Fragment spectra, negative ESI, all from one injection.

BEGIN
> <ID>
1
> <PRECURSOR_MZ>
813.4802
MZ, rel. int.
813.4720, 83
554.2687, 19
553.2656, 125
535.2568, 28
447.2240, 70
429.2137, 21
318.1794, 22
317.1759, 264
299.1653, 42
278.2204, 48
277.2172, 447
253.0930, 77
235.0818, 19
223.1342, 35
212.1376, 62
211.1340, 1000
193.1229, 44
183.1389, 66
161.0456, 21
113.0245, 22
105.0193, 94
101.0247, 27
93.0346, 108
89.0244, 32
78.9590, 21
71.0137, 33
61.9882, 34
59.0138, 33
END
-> Small ions: 105.0193 C3H5O4-, 93.0346 C6H5O-. CE 27.5.

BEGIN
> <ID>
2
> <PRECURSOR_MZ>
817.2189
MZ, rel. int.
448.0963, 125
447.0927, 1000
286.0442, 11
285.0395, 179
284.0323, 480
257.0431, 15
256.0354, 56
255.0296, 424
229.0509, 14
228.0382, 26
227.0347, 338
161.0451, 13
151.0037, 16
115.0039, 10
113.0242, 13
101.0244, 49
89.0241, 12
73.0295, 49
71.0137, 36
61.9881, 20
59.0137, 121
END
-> Likely formula C38H42O20 ([M-H]-, ion C38H41O20-). CE 27.5.

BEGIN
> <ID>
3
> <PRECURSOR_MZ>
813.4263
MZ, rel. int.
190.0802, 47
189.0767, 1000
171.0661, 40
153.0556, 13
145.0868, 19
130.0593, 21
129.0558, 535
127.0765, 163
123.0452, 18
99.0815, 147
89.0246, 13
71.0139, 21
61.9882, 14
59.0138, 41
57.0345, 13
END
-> Small ions: 129.0558 C6H9O3-, 127.0765 C7H11O2-, 99.0815 C6H11O-. CE 27.5.

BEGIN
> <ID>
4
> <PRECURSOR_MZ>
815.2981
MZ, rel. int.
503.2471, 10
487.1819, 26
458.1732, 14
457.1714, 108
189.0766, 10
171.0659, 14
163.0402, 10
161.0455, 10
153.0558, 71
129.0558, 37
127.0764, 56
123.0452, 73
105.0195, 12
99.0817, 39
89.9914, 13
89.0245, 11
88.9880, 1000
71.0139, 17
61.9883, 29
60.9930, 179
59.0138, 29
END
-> Tentative composition C37H51O20-. (p = 0.79). CE 27.5.
Fragment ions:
60.9930 CHO3-
88.9880 C2HO4-
123.0452 C7H7O2-
127.0764 C7H11O2-
153.0558 C8H9O3-

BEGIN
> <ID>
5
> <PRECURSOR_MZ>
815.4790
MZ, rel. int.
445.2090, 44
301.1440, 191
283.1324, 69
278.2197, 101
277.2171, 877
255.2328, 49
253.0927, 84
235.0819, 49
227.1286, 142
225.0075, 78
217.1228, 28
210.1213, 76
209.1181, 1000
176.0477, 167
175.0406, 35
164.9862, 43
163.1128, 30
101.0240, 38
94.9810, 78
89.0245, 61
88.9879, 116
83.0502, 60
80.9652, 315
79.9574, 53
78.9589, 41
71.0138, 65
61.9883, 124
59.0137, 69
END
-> Small ions: 89.0245 C3H5O3-, 83.0502 C5H7O-, 71.0138 C3H3O2-, 59.0137 C2H3O2-. CE 27.5.

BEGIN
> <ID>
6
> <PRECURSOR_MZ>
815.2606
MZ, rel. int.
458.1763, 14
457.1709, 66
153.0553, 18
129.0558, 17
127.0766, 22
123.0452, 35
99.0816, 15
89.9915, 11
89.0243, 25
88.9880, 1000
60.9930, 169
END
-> Tentative composition C36H47O21-. (p = 0.58). CE 27.5.
Fragment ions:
60.9930 CHO3-
88.9880 C2HO4-

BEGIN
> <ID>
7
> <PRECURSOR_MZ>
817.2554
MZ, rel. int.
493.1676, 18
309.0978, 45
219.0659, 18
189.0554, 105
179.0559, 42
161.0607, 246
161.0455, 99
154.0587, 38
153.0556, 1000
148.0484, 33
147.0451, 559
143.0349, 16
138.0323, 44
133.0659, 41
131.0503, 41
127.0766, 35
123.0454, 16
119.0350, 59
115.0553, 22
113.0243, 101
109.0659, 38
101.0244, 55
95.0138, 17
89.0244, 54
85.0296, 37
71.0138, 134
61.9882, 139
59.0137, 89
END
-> Small ions: 113.0243 C5H5O3-, 101.0244 C4H5O3-, 89.0244 C3H5O3-, 71.0138 C3H3O2-, 59.0137 C2H3O2-. CE 27.5.

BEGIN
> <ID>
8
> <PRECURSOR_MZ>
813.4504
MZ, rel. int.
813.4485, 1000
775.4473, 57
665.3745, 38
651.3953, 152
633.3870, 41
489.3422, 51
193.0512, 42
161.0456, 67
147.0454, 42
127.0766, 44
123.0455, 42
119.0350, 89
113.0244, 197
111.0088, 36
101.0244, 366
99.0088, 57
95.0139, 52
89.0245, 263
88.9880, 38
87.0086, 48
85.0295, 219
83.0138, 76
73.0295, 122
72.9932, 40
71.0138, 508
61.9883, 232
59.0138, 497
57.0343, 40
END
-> Small ions: 127.0766 C7H11O2-, 123.0455 C7H7O2-, 113.0244 C5H5O3-, 111.0088 C5H3O3-, 101.0244 C4H5O3-, 99.0088 C4H3O3-, 95.0139 C5H3O2-, 89.0245 C3H5O3-, 87.0086 C3H3O3-, 85.0295 C4H5O2-, 83.0138 C4H3O2-, 73.0295 C3H5O2-, 72.9932 C2HO3-, 71.0138 C3H3O2-, 59.0138 C2H3O2-, 57.0343 C3H5O-. Possible markers: 113.0244 (hexuronic acid or hexose fragment), 89.0245 (lactate). CE 27.5.

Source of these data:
Species named by the depositors: Bletilla striata
MS platform: Q Exactive
Study: Reference metabolome of Bletilla striata, several tissues, redundant spectra removed
